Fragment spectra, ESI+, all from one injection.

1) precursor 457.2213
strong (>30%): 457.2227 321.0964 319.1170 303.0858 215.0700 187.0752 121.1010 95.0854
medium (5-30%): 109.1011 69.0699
Best ion formula, uncertain: C26H33O7+. Estimated probability 0.83. Eluted at 5.5 min.
Assigned peaks: 457.2227 = precursor | 321.0964 = C16H17O7+ loss of C10H16 | 319.1170 = C17H19O6+ loss of C9H14O | 303.0858 = C16H15O6+ loss of C10H18O | 215.0700 = C13H11O3+ | 187.0752 = C12H11O2+ | 109.1011 = C8H13+ | 95.0854 = C7H11+ | 69.0699 = C5H9+

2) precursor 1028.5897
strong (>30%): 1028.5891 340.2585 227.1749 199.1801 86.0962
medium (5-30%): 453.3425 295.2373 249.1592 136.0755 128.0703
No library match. No formula scored well. Low-mass fragments fit 136.0755 C8H10NO+, 128.0703 C6H10NO2+, 86.0962 C5H12N+. Eluted at 5.5 min.

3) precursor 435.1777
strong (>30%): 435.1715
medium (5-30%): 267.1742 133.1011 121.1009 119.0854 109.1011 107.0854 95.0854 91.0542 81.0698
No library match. Tentative formulas, best first: C24H28NaO6+ (score 0.10, explains 91%). Low-mass fragments fit 133.1011 C10H13+, 119.0854 C9H11+, 109.1011 C8H13+, 107.0854 C8H11+, 95.0854 C7H11+, 91.0542 C7H7+, 81.0698 C6H9+. Eluted at 5.5 min.

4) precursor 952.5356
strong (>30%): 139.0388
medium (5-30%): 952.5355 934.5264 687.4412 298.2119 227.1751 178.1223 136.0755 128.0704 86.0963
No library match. No formula scored well. Neutral losses: H2O to 934.5264. Low-mass fragments fit 139.0388 C7H7O3+, 136.0755 C8H10NO+, 128.0704 C6H10NO2+, 86.0963 C5H12N+. Eluted at 5.5 min.

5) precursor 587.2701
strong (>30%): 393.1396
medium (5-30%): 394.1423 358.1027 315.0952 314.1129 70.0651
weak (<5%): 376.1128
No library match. Tentative formulas, best first: C29H39N4O9+ (score 0.18, explains 100%). Low-mass fragments fit 70.0651 C4H8N+. Eluted at 5.5 min.

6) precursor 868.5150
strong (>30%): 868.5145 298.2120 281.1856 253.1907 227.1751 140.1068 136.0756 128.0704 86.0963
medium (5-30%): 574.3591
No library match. No formula scored well. Low-mass fragments fit 140.1068 C8H14NO+, 136.0756 C8H10NO+, 128.0704 C6H10NO2+, 86.0963 C5H12N+. Eluted at 5.5 min.

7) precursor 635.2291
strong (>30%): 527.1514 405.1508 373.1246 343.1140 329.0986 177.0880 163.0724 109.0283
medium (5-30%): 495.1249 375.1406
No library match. No formula scored well. Low-mass fragments fit 109.0283 C6H5O2+. Eluted at 5.5 min.

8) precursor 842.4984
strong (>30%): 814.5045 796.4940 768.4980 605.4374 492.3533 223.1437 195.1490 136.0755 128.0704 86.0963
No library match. No formula scored well. Neutral losses: CO to 814.5045, CH2O2 to 796.4940, C2H2O3 to 768.4980. Low-mass fragments fit 136.0755 C8H10NO+, 128.0704 C6H10NO2+, 86.0963 C5H12N+. Eluted at 5.5 min.

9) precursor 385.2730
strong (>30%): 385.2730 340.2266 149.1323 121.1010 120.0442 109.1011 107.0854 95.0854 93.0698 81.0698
[M+H-H2O]+ of C25H38O4, probably terpestacin, CC1=CCC2(C)C(=O)C(O)=C(C(C)CO)C2CC=C(C)C(O)CCC(C)=CCC1. Likely class: Prenol lipids. Estimated probability 0.76. Eluted at 5.6 min.
Assigned peaks: 385.2730 = precursor | 149.1323 = C11H17+ | 109.1011 = C8H13+ | 107.0854 = C8H11+ | 95.0854 = C7H11+ | 93.0698 = C7H9+ | 81.0698 = C6H9+
Structure candidates for C25H38O4 [M+H-H2O]+, most likely first: terpestacin, CC1=CCC2(C)C(=O)C(O)=C(C(C)CO)C2CC=C(C)C(O)CCC(C)=CCC1, p=76% | none of these, p=24%

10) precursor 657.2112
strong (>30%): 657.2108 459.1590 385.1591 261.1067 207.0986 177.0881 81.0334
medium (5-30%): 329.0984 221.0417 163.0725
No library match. No formula scored well. Low-mass fragments fit 81.0334 C5H5O+. Eluted at 5.6 min.

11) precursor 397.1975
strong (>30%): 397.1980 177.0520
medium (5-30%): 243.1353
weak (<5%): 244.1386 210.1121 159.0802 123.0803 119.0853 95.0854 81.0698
Ion C22H30NaO5+, likely [M+Na]+ of C22H30O5; structure open. Estimated probability 0.86. Eluted at 5.6 min.
Assigned peaks: 397.1980 = precursor | 243.1353 = C14H20NaO2+ loss of C8H10O3 | 177.0520 = C8H10NaO3+ | 159.0802 = C11H11O+ | 123.0803 = C8H11O+ | 119.0853 = C9H11+ | 95.0854 = C7H11+ | 81.0698 = C6H9+

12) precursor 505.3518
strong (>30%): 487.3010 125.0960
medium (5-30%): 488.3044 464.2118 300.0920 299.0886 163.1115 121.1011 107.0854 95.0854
Composition C30H49O6+; not identified further. Eluted at 5.6 min.

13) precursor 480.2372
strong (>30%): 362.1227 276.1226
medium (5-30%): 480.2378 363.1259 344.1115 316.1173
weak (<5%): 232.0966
Best ion formula, uncertain: C28H34NO6+. This ion alone may not settle the call. Much of the strong signal is not assigned to this ion. Eluted at 5.6 min.

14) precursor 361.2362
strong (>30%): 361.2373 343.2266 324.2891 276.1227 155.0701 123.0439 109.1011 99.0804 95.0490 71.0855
Ion C22H33O4+, likely [M+H]+ of C22H32O4; structure open. Likely class: Prenol lipids. Estimated probability 0.70. Eluted at 5.6 min.
Assigned peaks: 361.2373 = precursor | 343.2266 = C22H31O3+ loss of H2O | 155.0701 = C8H11O3+ | 123.0439 = C7H7O2+ | 109.1011 = C8H13+ | 99.0804 = C6H11O+ | 95.0490 = C6H7O+ | 71.0855 = C5H11+

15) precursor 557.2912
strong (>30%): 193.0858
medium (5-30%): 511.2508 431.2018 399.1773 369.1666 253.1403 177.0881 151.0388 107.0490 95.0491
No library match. No formula scored well. Neutral losses: C2H6O to 511.2508. Low-mass fragments fit 107.0490 C7H7O+, 95.0491 C6H7O+. Eluted at 5.6 min.

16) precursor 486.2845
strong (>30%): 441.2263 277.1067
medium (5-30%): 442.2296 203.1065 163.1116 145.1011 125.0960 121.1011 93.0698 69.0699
Ion C28H40NO6+, likely [M+NH4]+ of C28H36O6; structure open. Estimated probability 0.72. Eluted at 5.6 min.
Assigned peaks: 441.2263 = C26H33O6+ loss of C2H7N | 277.1067 = C15H17O5+ | 203.1065 = C13H15O2+ | 163.1116 = C11H15O+ | 145.1011 = C11H13+ | 125.0960 = C8H13O+ | 93.0698 = C7H9+ | 69.0699 = C5H9+

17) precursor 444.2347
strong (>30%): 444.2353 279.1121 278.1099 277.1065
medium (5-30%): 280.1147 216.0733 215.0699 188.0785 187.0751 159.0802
Best ion formula, uncertain: C23H35NNaO6+. This ion alone may not settle the call. Eluted at 5.6 min.

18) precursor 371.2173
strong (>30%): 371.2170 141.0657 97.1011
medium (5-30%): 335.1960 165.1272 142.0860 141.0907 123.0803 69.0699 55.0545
Best ion formula, uncertain: C21H32NaO4+. A better scan would help confirm this. Estimated probability 0.60. Eluted at 5.6 min.
Assigned peaks: 371.2170 = precursor | 165.1272 = C11H17O+ | 141.0907 = C8H13O2+ | 123.0803 = C8H11O+ | 97.1011 = C7H13+ | 69.0699 = C5H9+ | 55.0545 = C4H7+

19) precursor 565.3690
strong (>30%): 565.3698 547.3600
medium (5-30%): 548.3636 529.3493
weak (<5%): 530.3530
Ion C30H54NaO8+, likely [M+Na]+ of C30H54O8; structure open. Estimated probability 0.85. Eluted at 5.7 min.
Assigned peaks: 565.3698 = precursor | 547.3600 = C30H52NaO7+ loss of H2O

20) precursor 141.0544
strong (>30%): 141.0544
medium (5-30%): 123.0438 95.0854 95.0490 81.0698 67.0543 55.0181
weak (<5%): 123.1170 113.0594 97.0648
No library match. No formula scored well. Neutral losses: H2O to 123.0438, CO to 113.0594, CH2O2 to 95.0490, C2H2O3 to 67.0543. Low-mass fragments fit 123.0438 C7H7O2+, 113.0594 C6H9O2+, 97.0648 C6H9O+, 95.0490 C6H7O+, 81.0698 C6H9+, 67.0543 C5H7+, 55.0181 C3H3O+. Eluted at 5.7 min.

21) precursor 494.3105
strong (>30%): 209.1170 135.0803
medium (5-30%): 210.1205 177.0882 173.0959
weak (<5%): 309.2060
[M+NH4]+ of C27H40O7, probably CCCCOCCOCC(O)COc1ccc(C(C)(C)c2ccc(OCC(O)CO)cc2)cc1. Estimated probability 0.77. Eluted at 5.7 min.
Assigned peaks: 309.2060 = C18H29O4+ loss of C9H15NO3 | 209.1170 = C12H17O3+ | 173.0959 = C12H13O+ | 135.0803 = C9H11O+
Structure candidates for C27H40O7 [M+NH4]+, most likely first: CCCCOCCOCC(O)COc1ccc(C(C)(C)c2ccc(OCC(O)CO)cc2)cc1, p=77% | none of these, p=23%

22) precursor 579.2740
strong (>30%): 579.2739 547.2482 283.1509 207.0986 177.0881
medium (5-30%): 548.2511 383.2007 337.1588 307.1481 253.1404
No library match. No formula scored well. Neutral losses: CH4O to 547.2482. Eluted at 5.7 min.

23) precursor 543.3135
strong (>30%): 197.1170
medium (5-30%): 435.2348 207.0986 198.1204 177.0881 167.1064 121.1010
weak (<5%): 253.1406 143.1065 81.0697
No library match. No formula scored well. Low-mass fragments fit 167.1064 C10H15O2+. Eluted at 5.7 min.

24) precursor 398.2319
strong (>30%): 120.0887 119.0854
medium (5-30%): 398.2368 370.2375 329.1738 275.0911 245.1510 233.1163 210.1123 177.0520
Ion C24H32NO4+, likely [M+H]+ of C24H31NO4; structure open. A better scan would help confirm this. Estimated probability 0.87. Eluted at 5.7 min.
Assigned peaks: 398.2368 = precursor | 370.2375 = C23H32NO3+ loss of CO | 329.1738 = C20H25O4+ loss of C4H7N | 233.1163 = C14H17O3+ loss of C10H15NO | 210.1123 = C11H16NO3+ loss of C13H16O | 119.0854 = C9H11+
Structure candidates for C24H31NO4 [M+H]+, most likely first: Altercrasin E, CC=CC1C=C2C=CC3CC(C)CCC3C2(C)C(=O)C12C(=O)NC(C(C)O)C2=O, p=12% | CC=CC=CC1C=CC2CC(C)C=CC2C1(C)C(O)=C1C(=O)NC(C(C)O)C1=O (in silico), p=8% | none of these, p=80%

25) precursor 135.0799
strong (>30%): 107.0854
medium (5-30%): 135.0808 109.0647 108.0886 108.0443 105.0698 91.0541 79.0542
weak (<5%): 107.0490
Ion C9H11O+, likely [M+H]+ of C9H10O; structure open. Estimated probability 0.88. Eluted at 5.7 min.
Assigned peaks: 135.0808 = precursor | 109.0647 = C7H9O+ loss of C2H2 | 107.0854 = C8H11+ loss of CO | 107.0490 = C7H7O+ loss of C2H4 | 105.0698 = C8H9+ loss of CH2O | 91.0541 = C7H7+ loss of C2H4O | 79.0542 = C6H7+ loss of C3H4O
Structure candidates for C9H10O [M+H]+, most likely first: 3,4-Dimethylbenzaldehyde, Cc1ccc(C=O)cc1C, p=15% | 2,4-Dimethylbenzaldehyde, Cc1ccc(C=O)c(C)c1, p=7% | 3,5-Dimethylbenzaldehyde, Cc1cc(C)cc(C=O)c1, p=4% | none of these, p=74%

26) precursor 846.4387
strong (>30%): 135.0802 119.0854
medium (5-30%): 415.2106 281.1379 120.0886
Tentatively Dimethyldibenzylidene sorbitol, Cc1ccc(C2OC3COC(c4ccc(C)c(C)c4)OC3C(C(O)CO)O2)cc1C or a related isomer (C24H30O6, [2M+NH4]+). This ion alone may not settle the call. Estimated probability 0.53. Eluted at 5.8 min.
Assigned peaks: 415.2106 = C24H31O6+ | 281.1379 = C15H21O5+ | 135.0802 = C9H11O+ | 119.0854 = C9H11+

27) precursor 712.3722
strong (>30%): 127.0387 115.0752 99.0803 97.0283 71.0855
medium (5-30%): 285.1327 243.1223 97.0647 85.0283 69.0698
Best ion formula, uncertain: C32H58NO16+. Estimated probability 0.68. Eluted at 5.8 min.
Assigned peaks: 285.1327 = C14H21O6+ | 243.1223 = C12H19O5+ | 127.0387 = C6H7O3+ | 115.0752 = C6H11O2+ | 99.0803 = C6H11O+ | 97.0647 = C6H9O+ | 97.0283 = C5H5O2+ | 85.0283 = C4H5O2+ | 71.0855 = C5H11+ | 69.0698 = C5H9+

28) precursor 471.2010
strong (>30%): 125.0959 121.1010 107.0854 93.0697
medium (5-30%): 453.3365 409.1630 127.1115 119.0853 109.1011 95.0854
Best ion formula, uncertain: C26H31O8+. Estimated probability 0.58. Eluted at 5.8 min.
Assigned peaks: 409.1630 = C24H25O6+ loss of C2H6O2 | 127.1115 = C8H15O+ | 125.0959 = C8H13O+ | 119.0853 = C9H11+ | 109.1011 = C8H13+ | 107.0854 = C8H11+ | 95.0854 = C7H11+ | 93.0697 = C7H9+

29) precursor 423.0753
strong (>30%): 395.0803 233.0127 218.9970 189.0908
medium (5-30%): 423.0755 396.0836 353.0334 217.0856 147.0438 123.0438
Ion C21H21Cl2O5+, likely [M+H]+ of C21H20Cl2O5; structure open. Estimated probability 0.85. Eluted at 5.8 min.
Assigned peaks: 423.0755 = precursor | 395.0803 = C20H21Cl2O4+ loss of CO | 353.0334 = C17H15Cl2O4+ loss of C4H6O | 233.0127 = C10H11Cl2O2+ loss of C11H10O3 | 218.9970 = C9H9Cl2O2+ | 217.0856 = C13H13O3+ | 189.0908 = C12H13O2+ | 147.0438 = C9H7O2+ | 123.0438 = C7H7O2+
Structure candidates for C21H20Cl2O5 [M+H]+, most likely first: pestalachloride F, C=C(C)C1Cc2c(O)cc(O)c(C=O)c2C1c1c(O)c(Cl)c(C)c(Cl)c1OC, p=14% | Pestalachloride C, COc1c(Cl)c(C)c(Cl)c2c1C1c3c(C=O)c(O)cc(O)c3CC1C(C)(C)O2, p=9% | none of these, p=77%

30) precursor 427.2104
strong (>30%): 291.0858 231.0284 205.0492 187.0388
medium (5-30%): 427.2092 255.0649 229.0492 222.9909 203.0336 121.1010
Best ion formula, uncertain: C25H31O6+. Estimated probability 0.51. Eluted at 5.8 min.
Assigned peaks: 427.2092 = precursor | 291.0858 = C15H15O6+ loss of C10H16 | 255.0649 = C15H11O4+ loss of C10H20O2 | 231.0284 = C12H7O5+ loss of C13H24O | 229.0492 = C13H9O4+ loss of C12H22O2 | 205.0492 = C11H9O4+ | 203.0336 = C11H7O4+ | 187.0388 = C11H7O3+

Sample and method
Sample origin: Alternaria
Instrument: Q Exactive
Study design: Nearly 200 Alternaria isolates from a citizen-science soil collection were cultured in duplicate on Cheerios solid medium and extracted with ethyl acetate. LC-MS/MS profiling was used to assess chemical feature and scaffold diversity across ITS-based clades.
Sample: extract: ethyl acetate; method: C18 reverse phase, positive ESI, Q Exactive; material: fungal culture extract; time: 3 weeks
Dataset: Chemical and Genetic Fungal Diversity
Accession: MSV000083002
